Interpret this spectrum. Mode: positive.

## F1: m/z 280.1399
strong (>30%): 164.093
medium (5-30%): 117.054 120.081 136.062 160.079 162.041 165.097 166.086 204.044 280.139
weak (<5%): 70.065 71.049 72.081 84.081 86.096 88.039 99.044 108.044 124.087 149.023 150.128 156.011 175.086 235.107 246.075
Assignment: [M+H]+ of C12H17N5O3; best candidate, uncertain: N6-Ethyl-deoxyadenosine, CCNc1ncnc2c1ncn2C1CC(O)C(CO)O1. Class: Purine nucleosides. A better scan would help confirm this. Confidence 0.58. Retention time: 1.1 min.
Structure candidates for C12H17N5O3 [M+H]+, most likely first: N6-Ethyl-deoxyadenosine, CCNc1ncnc2c1ncn2C1CC(O)C(CO)O1, p=0.58; CN(C)c1ncnc2c1ncn2C1CC(O)C(CO)O1, p=0.06; other, p=0.36
Peak assignments: 84.081 = C5H10N+; 86.096 = C5H12N+; 117.054 = C5H9O3+; 120.081 = C8H10N+; 136.062 = C5H6N5+; 162.041 = C6H4N5O+; 164.093 = C7H10N5+; 166.086 = C9H12NO2+; 280.139 = precursor

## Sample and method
Organism: Mus musculus
MS platform: Q Exactive
Strain: C57BL/6N
Method: C18 UHPLC, Q Exactive, positive mode
Material: feces
Dataset: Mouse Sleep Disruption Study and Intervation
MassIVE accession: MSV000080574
